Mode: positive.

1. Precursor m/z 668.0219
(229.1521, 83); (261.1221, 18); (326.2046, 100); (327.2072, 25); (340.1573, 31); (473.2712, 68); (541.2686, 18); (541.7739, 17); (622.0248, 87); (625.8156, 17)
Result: No confident formula. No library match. Eluted at 4.6 min.

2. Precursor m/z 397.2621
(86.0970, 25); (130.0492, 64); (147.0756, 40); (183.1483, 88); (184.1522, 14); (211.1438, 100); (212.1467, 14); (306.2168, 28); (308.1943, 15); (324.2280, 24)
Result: By mass alone: 147.0756 C5H11N2O3+, 130.0492 C5H8NO3+, 86.0970 C5H12N+. Commonly read as 86.0970 (leucine or isoleucine immonium), though other structures fit. No confident formula. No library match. Eluted at 4.7 min.

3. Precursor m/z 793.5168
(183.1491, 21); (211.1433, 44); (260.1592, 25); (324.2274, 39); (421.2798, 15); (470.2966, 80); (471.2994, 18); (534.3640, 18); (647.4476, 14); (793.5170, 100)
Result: Best ion formula, uncertain: C39H69N8O9+. Eluted at 4.7 min.
Fragment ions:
183.1491 = C10H19N2O+
211.1433 = C11H19N2O2+
260.1592 = C11H22N3O4+
324.2274 = C17H30N3O3+
470.2966 = C22H40N5O6+
793.5170 = C39H69N8O9+ precursor

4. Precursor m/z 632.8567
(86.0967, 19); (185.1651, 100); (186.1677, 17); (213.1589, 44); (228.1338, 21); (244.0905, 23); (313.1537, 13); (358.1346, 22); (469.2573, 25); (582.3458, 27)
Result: By mass alone: 86.0967 C5H12N+. Commonly read as 86.0967 (leucine or isoleucine immonium), though other structures fit. No confident formula. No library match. Eluted at 4.8 min.

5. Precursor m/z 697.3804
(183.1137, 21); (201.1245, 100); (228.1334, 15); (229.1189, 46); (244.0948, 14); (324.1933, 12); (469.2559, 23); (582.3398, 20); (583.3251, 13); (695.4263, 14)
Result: No confident formula. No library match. Eluted at 4.8 min.

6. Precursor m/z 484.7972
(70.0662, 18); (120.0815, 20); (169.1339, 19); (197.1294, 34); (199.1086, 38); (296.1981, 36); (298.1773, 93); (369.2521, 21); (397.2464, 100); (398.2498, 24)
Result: By mass alone: 169.1339 C9H17N2O+, 120.0815 C8H10N+. Commonly read as 120.0815 (phenylalanine immonium), though other structures fit. No confident formula. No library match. Eluted at 4.9 min.

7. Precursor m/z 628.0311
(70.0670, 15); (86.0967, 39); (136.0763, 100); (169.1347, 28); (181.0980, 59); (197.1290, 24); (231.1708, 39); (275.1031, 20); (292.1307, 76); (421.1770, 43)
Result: By mass alone: 136.0763 C8H10NO+, 86.0967 C5H12N+. Commonly read as 136.0763 (tyrosine immonium), 86.0967 (leucine or isoleucine immonium), though other structures fit. No confident formula. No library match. Eluted at 4.9 min.

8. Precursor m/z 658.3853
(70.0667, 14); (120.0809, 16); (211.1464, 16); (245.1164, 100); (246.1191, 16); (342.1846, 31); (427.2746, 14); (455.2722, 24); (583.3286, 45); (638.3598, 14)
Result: By mass alone: 120.0809 C8H10N+. Commonly read as 120.0809 (phenylalanine immonium), though other structures fit. No confident formula. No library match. Eluted at 5.0 min.

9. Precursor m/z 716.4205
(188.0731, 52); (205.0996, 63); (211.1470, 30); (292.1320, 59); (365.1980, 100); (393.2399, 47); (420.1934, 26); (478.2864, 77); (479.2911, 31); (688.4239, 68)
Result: Precursor loses CO to 688.4239. No confident formula. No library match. Eluted at 5.1 min.

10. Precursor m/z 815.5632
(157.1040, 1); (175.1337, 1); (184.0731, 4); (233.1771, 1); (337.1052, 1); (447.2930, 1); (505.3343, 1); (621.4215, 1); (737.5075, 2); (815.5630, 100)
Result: No confident formula. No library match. Eluted at 10.3 min.

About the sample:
Source given for the study: food fermentation metagenome
Instrument: maXis
Preparation in this study: Standard ethanol extraction; C18 reversed-phase UHPLC on a Bruker maXis Impact, positive polarity LC-MS/MS.
This injection: method: C18 RP-UHPLC, positive, maXis Impact; material: gouda cheese; food category: Cheese_NFS; extract: ethanol
Study: GFOP - Food - Plate7 cheese
Keywords: Global FoodOmics Food cheese untargeted
